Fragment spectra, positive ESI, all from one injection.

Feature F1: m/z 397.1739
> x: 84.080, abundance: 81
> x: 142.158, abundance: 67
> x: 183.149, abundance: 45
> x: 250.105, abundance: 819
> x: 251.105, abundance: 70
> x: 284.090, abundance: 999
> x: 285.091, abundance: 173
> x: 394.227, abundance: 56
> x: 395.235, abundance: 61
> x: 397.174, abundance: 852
Likely formula C20H26N2O5 ([M+Na]+, ion C20H26N2NaO5+). This ion alone may not settle the call. Confidence 0.85. Retention time: 3.7 min.
Annotated peaks: 397.174 = precursor | 284.090 = C16H14NO4+ | 250.105 = C11H17NNaO4+ | 183.149 = C10H19N2O+ | 142.158 = C9H20N+ | 84.080 = C5H10N+

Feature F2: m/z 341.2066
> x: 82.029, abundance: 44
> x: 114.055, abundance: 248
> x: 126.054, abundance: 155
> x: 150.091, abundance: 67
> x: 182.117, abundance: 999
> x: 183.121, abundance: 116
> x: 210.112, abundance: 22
Ion formula probably C17H29N2O5+. This scan alone may not settle the call. Confidence 0.87. Retention time: 3.5 min.
Annotated peaks: 182.117 = C10H16NO2+ | 150.091 = C9H12NO+ | 126.054 = C6H8NO2+ | 114.055 = C5H8NO2+ | 82.029 = C4H4NO+

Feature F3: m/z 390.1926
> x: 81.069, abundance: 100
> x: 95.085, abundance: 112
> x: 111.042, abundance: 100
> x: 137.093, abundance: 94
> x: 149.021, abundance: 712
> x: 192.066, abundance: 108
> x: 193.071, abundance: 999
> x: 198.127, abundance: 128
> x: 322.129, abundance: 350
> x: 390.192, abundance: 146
[M+H]+ of C22H23N5O2, probably Roquefortine C, C=CC(C)(C)C12CC3C(O)=NC(=Cc4cnc[nH]4)C(=O)N3C1Nc1ccccc12. Confidence 0.77. Retention time: 3.6 min.
Annotated peaks: 390.192 = precursor | 322.129 = C17H16N5O2+ (C5H8 lost) | 198.127 = C14H16N+ | 193.071 = C8H9N4O2+ | 95.085 = C7H11+ | 81.069 = C6H9+
Chance of each structure for C22H23N5O2 [M+H]+: 77% Roquefortine C, C=CC(C)(C)C12CC3C(O)=NC(=Cc4cnc[nH]4)C(=O)N3C1Nc1ccccc12 | 6% CC(C)=CCn1cc(CC2NC(=O)C(=Cc3cnc[nH]3)NC2=O)c2ccccc21 | 17% other

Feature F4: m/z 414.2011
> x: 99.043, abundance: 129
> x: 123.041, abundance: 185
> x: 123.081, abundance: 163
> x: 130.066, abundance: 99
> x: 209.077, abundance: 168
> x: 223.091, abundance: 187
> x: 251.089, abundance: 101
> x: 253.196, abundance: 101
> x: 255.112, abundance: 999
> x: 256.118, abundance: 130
Not annotated. Retention time: 3.8 min.

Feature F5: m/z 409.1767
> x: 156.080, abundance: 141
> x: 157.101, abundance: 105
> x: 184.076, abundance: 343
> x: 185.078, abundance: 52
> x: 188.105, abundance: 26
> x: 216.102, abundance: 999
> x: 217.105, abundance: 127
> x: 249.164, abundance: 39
Small ions: 157.101 C12H13+, 156.080 C11H10N+. Retention time: 3.8 min.

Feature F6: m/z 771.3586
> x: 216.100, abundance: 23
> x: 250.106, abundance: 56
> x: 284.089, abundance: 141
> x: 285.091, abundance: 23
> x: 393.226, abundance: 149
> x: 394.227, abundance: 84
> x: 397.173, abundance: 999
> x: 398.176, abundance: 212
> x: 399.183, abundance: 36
Likely formula C20H26N2O5 ([2M+Na]+, ion C40H52N4NaO10+). This ion alone may not settle the call. Confidence 0.85. Retention time: 3.7 min.
Annotated peaks: 394.227 = C27H28N3+ | 284.089 = C14H15NNaO4+

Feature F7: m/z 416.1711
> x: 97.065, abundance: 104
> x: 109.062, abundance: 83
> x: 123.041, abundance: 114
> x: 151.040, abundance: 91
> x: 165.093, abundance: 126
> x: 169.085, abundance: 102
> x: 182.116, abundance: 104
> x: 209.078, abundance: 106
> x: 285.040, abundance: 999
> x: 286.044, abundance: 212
Small ions: 97.065 C6H9O+. Retention time: 3.7 min.

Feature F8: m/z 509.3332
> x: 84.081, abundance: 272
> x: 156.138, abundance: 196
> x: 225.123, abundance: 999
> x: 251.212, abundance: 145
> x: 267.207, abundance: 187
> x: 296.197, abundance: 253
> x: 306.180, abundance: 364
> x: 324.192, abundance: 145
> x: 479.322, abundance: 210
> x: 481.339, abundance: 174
Likely formula C26H44N4O6 ([M+H]+, ion C26H45N4O6+). Confidence 0.71. Retention time: 3.5 min.
Annotated peaks: 479.322 = C25H43N4O5+ (CH2O lost) | 324.192 = C16H26N3O4+ | 306.180 = C16H24N3O3+ | 296.197 = C15H26N3O3+ | 267.207 = C15H27N2O2+ | 251.212 = C15H27N2O+ | 225.123 = C11H17N2O3+ | 156.138 = C9H18NO+ | 84.081 = C5H10N+

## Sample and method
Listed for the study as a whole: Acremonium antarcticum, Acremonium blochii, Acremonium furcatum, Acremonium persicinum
Instrument: impact HD
Preparation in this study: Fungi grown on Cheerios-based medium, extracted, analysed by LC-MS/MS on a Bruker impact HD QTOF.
Medium: Cheerios-based medium
Method: LC-MS/MS, Bruker impact HD
Project: Metabolomic fungi samples grown on a Cheerios-based medium
MassIVE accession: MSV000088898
